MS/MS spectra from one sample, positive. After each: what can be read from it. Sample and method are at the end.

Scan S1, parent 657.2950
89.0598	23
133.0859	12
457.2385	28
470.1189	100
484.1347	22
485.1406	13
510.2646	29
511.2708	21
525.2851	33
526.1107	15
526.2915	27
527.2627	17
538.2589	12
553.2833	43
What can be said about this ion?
Small ions: 133.0859 C6H13O3+, 89.0598 C4H9O2+. Elutes at 15.0 min.

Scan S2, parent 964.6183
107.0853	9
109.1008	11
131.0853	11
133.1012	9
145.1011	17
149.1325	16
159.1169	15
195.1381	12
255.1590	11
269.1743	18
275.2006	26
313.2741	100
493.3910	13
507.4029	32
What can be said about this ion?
Small ions: 159.1169 C12H15+, 149.1325 C11H17+, 145.1011 C11H13+, 133.1012 C10H13+, 131.0853 C10H11+, 109.1008 C8H13+, 107.0853 C8H11+. Elutes at 15.7 min.

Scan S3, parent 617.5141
79.0539	28	C6H7+
81.0695	98	C6H9+
83.0851	30	C6H11+
93.0695	36	C7H9+
95.0851	100	C7H11+
107.0851	32	C8H11+
109.1008	49	C8H13+
119.0850	27	C9H11+
121.1007	44	C9H13+
123.1164	26	C9H15+
133.1008	25	C10H13+
135.1165	38	C10H15+
149.1321	23	C11H17+
163.1479	23	C12H19+
What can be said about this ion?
Tentative composition C39H69O5+. Elutes at 15.5 min.

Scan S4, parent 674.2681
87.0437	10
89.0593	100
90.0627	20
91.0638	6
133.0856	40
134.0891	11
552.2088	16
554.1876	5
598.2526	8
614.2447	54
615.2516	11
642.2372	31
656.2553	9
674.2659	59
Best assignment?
Precursor loses C2H4O2 to 614.2447. Small ions: 133.0856 C6H13O3+, 89.0593 C4H9O2+, 87.0437 C4H7O2+. Elutes at 15.0 min.

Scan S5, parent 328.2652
67.0539	33	C5H7+
70.0648	19	C4H8N+
72.0804	38	C4H10N+
79.0539	32	C6H7+
81.0695	23	C6H9+
91.0539	29	C7H7+
93.0696	21	C7H9+
95.0852	16	C7H11+
98.0597	100	C5H8NO+
105.0697	15	C8H9+
118.9668	18
119.0852	19	C9H11+
124.0752	16	C7H10NO+
235.8956	20
Annotation?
Tentatively the lipid FA 18:5 amide of pyrrolidine (C22H33NO, [M+H]+). Elutes at 14.0 min.

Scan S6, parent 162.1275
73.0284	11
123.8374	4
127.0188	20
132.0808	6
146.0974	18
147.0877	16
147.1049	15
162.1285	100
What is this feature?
Tentative composition C11H16N+. The call may need more than this one scan. Elutes at 15.4 min.

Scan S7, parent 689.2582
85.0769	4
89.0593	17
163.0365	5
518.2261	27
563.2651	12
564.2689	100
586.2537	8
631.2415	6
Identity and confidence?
Tentative composition C37H38N4NaO8+. This ion alone may not settle the call. Elutes at 14.8 min.

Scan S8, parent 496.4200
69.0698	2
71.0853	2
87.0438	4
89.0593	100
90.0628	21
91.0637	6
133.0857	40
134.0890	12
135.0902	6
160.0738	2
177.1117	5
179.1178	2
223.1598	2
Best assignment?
Tentative composition C26H58NO7+. Elutes at 15.0 min.
Ranked candidates for C26H54O7 [M+NH4]+: 3,6,9,12,15,18-Hexaoxadotriacontan-1-ol, CCCCCCCCCCCCCCOCCOCCOCCOCCOCCOCCO 27%; CCCCCCCCCCCCC(C)OCCOCCOCCOCCOCCOCCO (in silico) 6%; none of these 67%

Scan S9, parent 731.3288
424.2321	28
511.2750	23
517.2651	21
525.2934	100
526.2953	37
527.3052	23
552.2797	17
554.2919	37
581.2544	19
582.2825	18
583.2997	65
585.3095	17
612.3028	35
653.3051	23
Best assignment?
Candidate ion formulas, none certain: C40H51N4O5S2+, score 0.13. Elutes at 14.6 min.

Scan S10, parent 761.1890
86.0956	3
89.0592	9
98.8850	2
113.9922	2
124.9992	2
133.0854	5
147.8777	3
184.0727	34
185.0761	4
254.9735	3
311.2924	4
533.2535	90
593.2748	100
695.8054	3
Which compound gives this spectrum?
Small ions: 133.0854 C6H13O3+, 89.0592 C4H9O2+. Elutes at 15.5 min.

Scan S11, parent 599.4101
93.0696	40	C7H9+
107.0852	48	C8H11+
119.0852	43	C9H11+
121.1009	72	C9H13+
133.1010	41	C10H13+
143.0853	37	C11H11+
145.1011	42	C11H13+
157.1010	56	C12H13+
165.0910	91	C10H13O2+
167.1067	55	C10H15O2+
171.1167	41	C13H15+
203.1429	49	C14H19O+
221.1542	63
233.1539	100	C15H21O2+
Annotation?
Tentative composition C40H55O4+. Elutes at 14.0 min.

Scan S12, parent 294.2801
57.0698	2
67.0542	2
69.0698	53	C5H9+
70.0650	2
83.0855	2
84.0807	10	C5H10N+
86.0963	83	C5H12N+
112.0756	100	C6H10NO+
140.1070	3
154.1226	14	C9H16NO+
168.1384	7	C10H18NO+
182.1540	4
196.1694	2
294.2792	16	precursor
Identity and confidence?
Tentatively the lipid FA 14:1 amide of piperidine (C19H35NO, [M+H]+). Elutes at 15.1 min.

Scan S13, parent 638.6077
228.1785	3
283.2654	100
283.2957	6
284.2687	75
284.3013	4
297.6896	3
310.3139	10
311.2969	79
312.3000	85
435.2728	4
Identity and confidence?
Tentative composition C40H80NO4+. A better scan would help confirm this. Elutes at 15.7 min.

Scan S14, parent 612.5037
81.0702	7	C6H9+
87.0442	25	C4H7O2+
89.0599	100
95.0856	11	C7H11+
105.0701	6	C8H9+
119.0857	5	C9H11+
133.0863	52
134.1046	5
177.1119	7
234.1162	5
269.2476	8	C17H33O2+
312.3189	6
354.3282	5
470.7933	5
Which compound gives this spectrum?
Ion C32H70NO9+, likely [M+NH4]+ of C32H66O9; structure open. Elutes at 15.1 min.
Ranked candidates for C32H66O9 [M+NH4]+: CCCCCCCCCCCCCCCCOCCOCCOCCOCCOCCOCCOCCOCCO 51%; CCCCCCCCCCCCCCCCC(O)COCCOCCOCCOCCOCCOCCOCCO 3%; none of these 46%

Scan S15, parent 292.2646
67.0539	6	C5H7+
69.0695	42	C5H9+
84.0803	18	C5H10N+
86.0960	58	C5H12N+
112.0752	100	C6H10NO+
148.9500	6
250.8343	6
Best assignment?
Probably FA 14:2 amide of piperidine, C19H33NO, as [M+H]+. Elutes at 14.6 min.

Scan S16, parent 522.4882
74.0596	8	C3H8NO+
81.0694	18	C6H9+
93.0694	7	C7H9+
95.0850	22	C7H11+
109.1007	20	C8H13+
123.1162	10	C9H15+
135.1161	6	C10H15+
149.1319	10	C11H17+
252.2680	14	C17H34N+
264.2678	12	C18H34N+
266.2473	17	C17H32NO+
270.2787	20	C17H36NO+
282.2789	100	C18H36NO+
300.2893	75	C18H38NO2+
Identity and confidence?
Tentative composition C33H64NO3+. Elutes at 14.7 min.

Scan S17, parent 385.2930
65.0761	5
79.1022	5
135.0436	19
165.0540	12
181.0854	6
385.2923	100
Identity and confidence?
Tentative composition C20H42NaO5+. This ion alone may not settle the call. Elutes at 13.7 min.

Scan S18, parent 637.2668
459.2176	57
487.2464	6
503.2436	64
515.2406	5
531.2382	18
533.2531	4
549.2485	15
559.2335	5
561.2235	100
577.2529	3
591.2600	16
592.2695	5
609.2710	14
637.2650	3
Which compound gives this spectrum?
Precursor loses CO to 609.2710, CH2O2 to 591.2600. Elutes at 15.2 min.

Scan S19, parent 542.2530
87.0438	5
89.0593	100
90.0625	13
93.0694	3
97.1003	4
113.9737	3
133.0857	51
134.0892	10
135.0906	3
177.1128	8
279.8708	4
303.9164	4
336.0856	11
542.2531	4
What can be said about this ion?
Small ions: 133.0857 C6H13O3+, 89.0593 C4H9O2+. Elutes at 15.9 min.

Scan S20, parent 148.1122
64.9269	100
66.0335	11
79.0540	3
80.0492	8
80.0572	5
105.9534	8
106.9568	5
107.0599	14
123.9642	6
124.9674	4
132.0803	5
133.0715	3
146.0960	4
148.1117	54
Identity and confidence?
Tentative composition C10H14N+. The call may need more than this one scan. Much of the strong signal is not assigned to this ion. Elutes at 15.3 min.

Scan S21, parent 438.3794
71.0852	4	C5H11+
87.0437	12	C4H7O2+
89.0593	100
103.0386	21	C4H7O3+
103.0746	4
121.0856	4
131.0707	3
133.0855	44
151.0956	4
177.1125	5
183.1739	4	C12H23O+
195.1212	5	C8H19O5+
239.1490	5	C10H23O6+
387.8073	4
What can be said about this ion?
Ion C23H52NO6+, likely [M+NH4]+ of C23H48O6; structure open. Class: Organooxygen compounds. Elutes at 13.8 min.
Ranked candidates for C23H48O6 [M+NH4]+: 2-[2-[2-[2-(2-tridecoxyethoxy)ethoxy]ethoxy]ethoxy]ethanol, CCCCCCCCCCCCCOCCOCCOCCOCCOCCO 10%; CCCCCCCCCCCC(C)OCCOCCOCCOCCOCCO (in silico) 7%; none of these 83%

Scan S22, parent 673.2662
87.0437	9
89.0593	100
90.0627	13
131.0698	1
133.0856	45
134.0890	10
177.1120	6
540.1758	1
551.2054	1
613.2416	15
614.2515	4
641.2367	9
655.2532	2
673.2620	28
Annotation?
Precursor loses C2H4O2 to 613.2416. Candidate ion formulas, none certain: C26H45N2O18+, score 0.56; C38H41O11+, score 0.38. If right, neutral C26H44N2O18, [M+H]+. Under C26H45N2O18+: main product ions: 641.2367 C25H41N2O17+, 613.2416 C24H41N2O16+, 177.1120 C8H17O4+, 133.0856 C6H13O3+, 89.0593 C4H9O2+, 87.0437 C4H7O2+. Elutes at 14.9 min.

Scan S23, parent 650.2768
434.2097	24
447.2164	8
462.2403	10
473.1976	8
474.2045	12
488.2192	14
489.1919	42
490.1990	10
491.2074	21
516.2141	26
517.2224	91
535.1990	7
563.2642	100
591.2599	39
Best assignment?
Candidate ion formulas, none certain: C39H40NO8+, score 0.13. Elutes at 14.9 min.

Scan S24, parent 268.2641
55.0540	1
57.0695	11	C4H9+
69.0694	3
71.0850	3
81.0695	1
84.0803	3
86.0959	100	C5H12N+
95.0852	1
98.9838	1
112.0752	1
142.1221	2
156.1377	3
170.1530	1
268.2633	64	precursor
What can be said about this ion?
[M+H]+ of C17H33NO; a weak lead is 1-piperidin-1-yldodecan-1-one, CCCCCCCCCCCC(=O)N1CCCCC1 or something close to it. Elutes at 14.5 min.
Ranked candidates for C17H33NO [M+H]+: 1-piperidin-1-yldodecan-1-one, CCCCCCCCCCCC(=O)N1CCCCC1 66%; none of these 34%

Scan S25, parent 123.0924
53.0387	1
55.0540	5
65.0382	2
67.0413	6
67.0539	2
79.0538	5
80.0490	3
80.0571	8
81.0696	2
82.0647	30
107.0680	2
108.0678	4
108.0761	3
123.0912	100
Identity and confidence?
Small ions: 82.0647 C5H8N+, 81.0696 C6H9+, 80.0490 C5H6N+, 79.0538 C6H7+, 67.0539 C5H7+, 65.0382 C5H5+, 55.0540 C4H7+. Elutes at 15.8 min.

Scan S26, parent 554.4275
87.0442	36	C4H7O2+
89.0600	88	C4H9O2+
103.0393	100	C4H7O3+
103.0755	10	C5H11O2+
121.0869	5
131.0707	16	C6H11O3+
133.0865	56	C6H13O3+
147.0659	5
175.0969	7	C8H15O4+
177.1122	5	C8H17O4+
382.8763	3
439.3160	4
510.5624	4
532.5163	4
What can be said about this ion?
Ion C28H60NO9+, likely [M+NH4]+ of C28H56O9; structure open. A better scan would help confirm this. Elutes at 14.9 min.

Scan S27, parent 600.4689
87.0437	7	C4H7O2+
89.0592	100	C4H9O2+
107.0851	8	C8H11+
119.0851	8	C9H11+
121.1006	7	C9H13+
133.0855	45	C6H13O3+
133.1004	7	C10H13+
145.1007	11	C11H13+
157.1007	12	C12H13+
159.1162	7	C12H15+
165.0907	10	C10H13O2+
171.1164	7	C13H15+
203.1426	8	C14H19O+
221.1537	11	C14H21O2+
What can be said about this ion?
[M+NH4]+ of C30H62O10; probably Polidocanol, CCCCCCCCCCCCOCCOCCOCCOCCOCCOCCOCCOCCOCCO or a near isomer. Elutes at 14.5 min.
Ranked candidates for C30H62O10 [M+NH4]+: Polidocanol, CCCCCCCCCCCCOCCOCCOCCOCCOCCOCCOCCOCCOCCO 82%; CCCCCCCCCCCCC(O)COCCOCCOCCOCCOCCOCCOCCOCCO 3%; none of these 15%

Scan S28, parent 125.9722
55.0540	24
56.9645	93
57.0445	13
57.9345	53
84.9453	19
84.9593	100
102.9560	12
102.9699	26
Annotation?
Likely inorganic or metal-containing ion. Elutes at 14.4 min.

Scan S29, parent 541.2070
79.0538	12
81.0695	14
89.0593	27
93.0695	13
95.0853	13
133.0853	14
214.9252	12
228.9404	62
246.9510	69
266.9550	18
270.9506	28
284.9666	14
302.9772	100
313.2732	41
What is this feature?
Small ions: 133.0853 C6H13O3+, 95.0853 C7H11+, 93.0695 C7H9+, 89.0593 C4H9O2+, 81.0695 C6H9+, 79.0538 C6H7+. Candidate ion formulas, none certain: C23H39KN2O8P+, score 0.10. Elutes at 13.8 min.

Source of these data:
Organism: Piper nigrum
Preparation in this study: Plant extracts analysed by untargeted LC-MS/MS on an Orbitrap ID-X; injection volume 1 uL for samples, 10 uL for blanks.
Run details: method: Orbitrap ID-X, LC-MS/MS
Project: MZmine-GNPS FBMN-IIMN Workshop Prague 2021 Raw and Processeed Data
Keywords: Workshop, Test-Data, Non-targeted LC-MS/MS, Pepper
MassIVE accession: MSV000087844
